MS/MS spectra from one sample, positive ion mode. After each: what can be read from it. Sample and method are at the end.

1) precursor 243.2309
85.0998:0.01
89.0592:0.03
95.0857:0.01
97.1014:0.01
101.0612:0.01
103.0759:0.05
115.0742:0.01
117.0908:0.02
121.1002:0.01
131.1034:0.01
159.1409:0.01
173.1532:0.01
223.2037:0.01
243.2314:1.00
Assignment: C15H31O2+; most likely C15H30O2 as [M+H]+. No structure assigned. Likely class: Fatty Acyls. RT = 7.3 min.
Ranked candidates for C15H30O2 [M+H]+: 21% Pentadecanoic acid, CCCCCCCCCCCCCCC(=O)O; 6% Methyl tetradecanoate, CCCCCCCCCCCCCC(=O)OC; 73% other
Assigned peaks: 85.0998 C6H13+ (C9H18O2 lost); 95.0857 C7H11+ (C8H20O2 lost); 97.1014 C7H13+ (C8H18O2 lost); 103.0759 C5H11O2+ (C10H20 lost); 115.0742 C6H11O2+ (C9H20 lost); 117.0908 C6H13O2+ (C9H18 lost); 121.1002 C9H13+ (C6H18O2 lost); 173.1532 C10H21O2+ (C5H10 lost); 243.2314 precursor

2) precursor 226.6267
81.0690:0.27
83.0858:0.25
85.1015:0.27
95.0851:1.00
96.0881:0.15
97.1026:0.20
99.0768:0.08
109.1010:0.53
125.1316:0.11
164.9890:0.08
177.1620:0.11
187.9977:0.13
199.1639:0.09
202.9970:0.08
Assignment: No annotation. RT = 7.3 min

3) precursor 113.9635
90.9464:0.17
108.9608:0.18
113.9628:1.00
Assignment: Likely inorganic or metal-containing ion. This scan alone may not settle the call. RT = 7.1 min

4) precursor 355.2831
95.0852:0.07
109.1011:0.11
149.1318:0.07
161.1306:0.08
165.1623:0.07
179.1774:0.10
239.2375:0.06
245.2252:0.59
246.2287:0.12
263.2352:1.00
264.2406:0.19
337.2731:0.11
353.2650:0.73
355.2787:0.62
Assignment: Neutral losses: H2O to 337.2731. Low-mass fragments fit 109.1011 C8H13+, 95.0852 C7H11+. RT = 7.1 min

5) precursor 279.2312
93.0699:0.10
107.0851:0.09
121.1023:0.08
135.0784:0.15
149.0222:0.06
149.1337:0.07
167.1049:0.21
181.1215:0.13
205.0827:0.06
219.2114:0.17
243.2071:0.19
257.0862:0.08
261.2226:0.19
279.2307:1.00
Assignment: The ion is C18H31O2+. This scan alone may not settle the call. RT = 7.3 min

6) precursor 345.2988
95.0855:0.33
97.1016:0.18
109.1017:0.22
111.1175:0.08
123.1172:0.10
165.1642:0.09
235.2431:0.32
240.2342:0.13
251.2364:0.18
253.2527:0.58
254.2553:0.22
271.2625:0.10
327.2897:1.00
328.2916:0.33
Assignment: A weak lead: MG 17:0, C20H40O4, [M+H]+. RT = 7.3 min.
Assigned peaks: 95.0855 C7H11+; 97.1016 C7H13+; 109.1017 C8H13+; 111.1175 C8H15+; 123.1172 C9H15+; 165.1642 C12H21+ (C8H20O4 lost); 235.2431 C17H31+ (C3H10O4 lost); 251.2364 C17H31O+ (C3H10O3 lost); 253.2527 C17H33O+ (C3H8O3 lost); 271.2625 C17H35O2+ (C3H6O2 lost); 327.2897 C20H39O3+ (H2O lost)

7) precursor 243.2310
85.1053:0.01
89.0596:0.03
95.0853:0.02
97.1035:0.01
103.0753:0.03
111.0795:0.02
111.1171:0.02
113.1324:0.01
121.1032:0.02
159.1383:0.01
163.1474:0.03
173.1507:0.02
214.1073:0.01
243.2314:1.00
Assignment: C15H31O2+; most likely C15H30O2 as [M+H]+. No structure assigned. RT = 7.3 min

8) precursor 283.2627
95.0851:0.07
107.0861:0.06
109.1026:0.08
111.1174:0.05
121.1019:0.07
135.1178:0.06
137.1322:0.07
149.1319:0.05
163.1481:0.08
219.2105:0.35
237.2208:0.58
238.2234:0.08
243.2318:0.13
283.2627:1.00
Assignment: C18H35O2+; most likely C18H34O2 as [M+H]+. No structure assigned. Likely class: Fatty Acyls. RT = 7.2 min.
Assigned peaks: 95.0851 C7H11+ (C11H24O2 lost); 107.0861 C8H11+ (C10H24O2 lost); 111.1174 C8H15+ (C10H20O2 lost); 121.1019 C9H13+ (C9H22O2 lost); 135.1178 C10H15+ (C8H20O2 lost); 137.1322 C10H17+ (C8H18O2 lost); 149.1319 C11H17+ (C7H18O2 lost); 219.2105 C16H27+ (C2H8O2 lost); 237.2208 C16H29O+ (C2H6O lost); 243.2318 C15H31O2+ (C3H4 lost); 283.2627 precursor

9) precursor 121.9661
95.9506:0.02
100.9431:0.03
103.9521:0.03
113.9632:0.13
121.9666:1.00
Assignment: Likely inorganic or metal-containing ion. RT = 7.1 min

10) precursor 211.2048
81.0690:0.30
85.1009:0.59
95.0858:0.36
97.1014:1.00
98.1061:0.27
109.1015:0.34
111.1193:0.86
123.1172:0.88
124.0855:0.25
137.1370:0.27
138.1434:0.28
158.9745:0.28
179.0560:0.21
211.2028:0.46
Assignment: C14H27O+; most likely C14H26O as [M+H]+. No structure assigned. RT = 7.0 min

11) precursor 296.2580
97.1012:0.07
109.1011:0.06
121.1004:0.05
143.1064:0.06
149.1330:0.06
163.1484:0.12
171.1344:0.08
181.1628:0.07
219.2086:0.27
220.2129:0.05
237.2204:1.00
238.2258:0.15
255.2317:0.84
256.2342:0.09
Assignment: Ion formula probably C18H34NO2+. This scan alone may not settle the call. RT = 7.2 min.
Assigned peaks: 97.1012 C7H13+ (C11H21NO2 lost); 109.1011 C8H13+ (C10H21NO2 lost); 121.1004 C9H13+ (C9H21NO2 lost); 143.1064 C8H15O2+ (C10H19N lost); 149.1330 C11H17+ (C7H17NO2 lost); 163.1484 C12H19+ (C6H15NO2 lost); 219.2086 C16H27+ (C2H7NO2 lost); 237.2204 C16H29O+ (C2H5NO lost); 255.2317 C16H31O2+ (C2H3N lost)

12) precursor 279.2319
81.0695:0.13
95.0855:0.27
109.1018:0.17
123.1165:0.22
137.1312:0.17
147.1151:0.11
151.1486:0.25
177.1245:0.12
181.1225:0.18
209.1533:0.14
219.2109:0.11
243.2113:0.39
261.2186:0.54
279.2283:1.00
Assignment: Neutral losses: 2 H2O to 243.2113, C2H4O2 to 219.2109. Low-mass fragments fit 151.1486 C11H19+, 123.1165 C9H15+, 109.1018 C8H13+, 95.0855 C7H11+, 81.0695 C6H9+. RT = 7.1 min

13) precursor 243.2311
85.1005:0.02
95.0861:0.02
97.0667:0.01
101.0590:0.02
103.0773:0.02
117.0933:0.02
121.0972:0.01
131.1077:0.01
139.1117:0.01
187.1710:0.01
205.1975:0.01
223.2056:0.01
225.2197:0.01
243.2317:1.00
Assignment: The ion is C15H31O2+. This scan alone may not settle the call. RT = 7.3 min

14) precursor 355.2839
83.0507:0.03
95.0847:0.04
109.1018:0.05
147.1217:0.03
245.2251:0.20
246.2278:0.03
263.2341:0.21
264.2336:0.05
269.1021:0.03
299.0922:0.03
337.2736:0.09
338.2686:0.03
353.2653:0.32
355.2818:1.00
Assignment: The ion is C21H39O4+. RT = 7.0 min

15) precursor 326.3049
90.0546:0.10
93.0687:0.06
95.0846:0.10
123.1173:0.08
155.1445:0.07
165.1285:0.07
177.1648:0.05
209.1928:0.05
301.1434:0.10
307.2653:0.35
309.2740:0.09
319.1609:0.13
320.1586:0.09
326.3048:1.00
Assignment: The ion is C20H40NO2+. RT = 7.0 min

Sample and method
Organism or sample type: Homo sapiens
MS platform: maXis
Preparation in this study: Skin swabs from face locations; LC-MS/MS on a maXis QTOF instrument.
Treatment: Colgate facial cleanser
Material: facial skin swab
Time: day 14, 88 hours after use
Project: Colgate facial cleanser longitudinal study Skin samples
